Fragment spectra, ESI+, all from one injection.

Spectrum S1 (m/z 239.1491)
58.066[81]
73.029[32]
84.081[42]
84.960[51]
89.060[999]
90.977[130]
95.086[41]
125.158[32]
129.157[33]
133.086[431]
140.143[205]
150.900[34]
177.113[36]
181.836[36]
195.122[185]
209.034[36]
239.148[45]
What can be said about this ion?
Likely pentaethylene glycol, OCCOCCOCCOCCOCCO or a close isomer (C10H22O6, [M+H]+). (p = 0.71). RT 17 s.
Peak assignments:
89.060: C4H9O2+ (C6H14O4 lost)
95.086: C7H11+ (C3H12O6 lost)
133.086: C6H13O3+ (C4H10O3 lost)
195.122: C8H19O5+ (C2H4O lost)
239.148: C10H23O6+ (precursor)
Ranked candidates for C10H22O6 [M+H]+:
pentaethylene glycol, OCCOCCOCCOCCOCCO 0.44
none of these 0.56

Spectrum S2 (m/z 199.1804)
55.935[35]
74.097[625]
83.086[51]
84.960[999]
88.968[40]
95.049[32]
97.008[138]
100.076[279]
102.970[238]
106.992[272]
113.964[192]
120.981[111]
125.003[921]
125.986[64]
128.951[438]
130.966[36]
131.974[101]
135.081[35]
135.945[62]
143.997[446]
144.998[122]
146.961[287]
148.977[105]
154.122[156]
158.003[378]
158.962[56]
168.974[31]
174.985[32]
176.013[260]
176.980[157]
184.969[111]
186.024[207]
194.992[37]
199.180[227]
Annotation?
Tentative composition C11H23N2O+. A better scan would help confirm this. Some main peaks are unassigned, so the spectrum may be mixed. RT 18 s.

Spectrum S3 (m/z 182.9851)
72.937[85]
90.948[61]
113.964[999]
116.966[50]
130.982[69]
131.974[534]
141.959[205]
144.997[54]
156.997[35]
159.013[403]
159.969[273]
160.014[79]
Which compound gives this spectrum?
Likely inorganic or metal-containing ion. (p = 0.80). RT 22 s.

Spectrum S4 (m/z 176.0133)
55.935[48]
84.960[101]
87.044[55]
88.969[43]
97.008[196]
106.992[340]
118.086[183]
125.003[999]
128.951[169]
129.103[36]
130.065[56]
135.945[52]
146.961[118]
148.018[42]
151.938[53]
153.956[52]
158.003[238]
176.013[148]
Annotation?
Likely inorganic or metal-containing ion. A better scan would help confirm this. (p = 0.78). RT 22 s.

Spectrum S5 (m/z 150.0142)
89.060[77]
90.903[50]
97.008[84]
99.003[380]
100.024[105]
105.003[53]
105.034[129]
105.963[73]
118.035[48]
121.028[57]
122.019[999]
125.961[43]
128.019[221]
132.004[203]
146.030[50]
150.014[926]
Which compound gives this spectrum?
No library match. No formula scored well. Precursor loses H2O to 132.004, CO to 122.019. RT 23 s.

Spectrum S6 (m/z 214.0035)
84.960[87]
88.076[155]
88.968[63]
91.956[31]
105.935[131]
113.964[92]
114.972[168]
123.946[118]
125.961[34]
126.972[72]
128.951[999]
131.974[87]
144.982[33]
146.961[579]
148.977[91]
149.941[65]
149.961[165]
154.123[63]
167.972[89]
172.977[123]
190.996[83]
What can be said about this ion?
Likely inorganic or metal-containing ion. (p = 0.80). RT 23 s.

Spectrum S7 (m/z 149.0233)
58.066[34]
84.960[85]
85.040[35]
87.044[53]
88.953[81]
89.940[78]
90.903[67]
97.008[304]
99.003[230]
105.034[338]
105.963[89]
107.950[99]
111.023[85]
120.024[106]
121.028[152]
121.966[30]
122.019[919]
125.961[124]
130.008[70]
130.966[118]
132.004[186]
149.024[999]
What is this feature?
Tentative composition C8H5O3+. A better scan would help confirm this. RT 23 s.

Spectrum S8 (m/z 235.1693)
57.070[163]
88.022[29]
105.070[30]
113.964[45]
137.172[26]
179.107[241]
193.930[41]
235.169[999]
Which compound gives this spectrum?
Likely 3,5-Ditert-butyl-4-hydroxybenzaldehyde, CC(C)(C)c1cc(C=O)cc(C(C)(C)C)c1O (C15H22O2, [M+H]+). (p = 0.77). RT 24 s.
Peak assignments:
57.070: C4H9+ from *C(C)(C)C
105.070: C8H9+ (C7H14O2 lost)
179.107: C11H15O2+ from *c1cc(C=O)cc(C(C)(C)C)c1O
235.169: C15H23O2+ (precursor)
Ranked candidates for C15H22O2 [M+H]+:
3,5-Ditert-butyl-4-hydroxybenzaldehyde, CC(C)(C)c1cc(C=O)cc(C(C)(C)C)c1O 0.77
3,5-Di-tert-butylsalicylaldehyde, CC(C)(C)c1cc(C=O)c(O)c(C(C)(C)C)c1 0.09
none of these 0.14

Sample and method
Acquired on: Q Exactive
Run type: blank
Method: C18 RP UHPLC positive, Q Exactive
Data set: Neurogerm Core buffer-stored samples.
MassIVE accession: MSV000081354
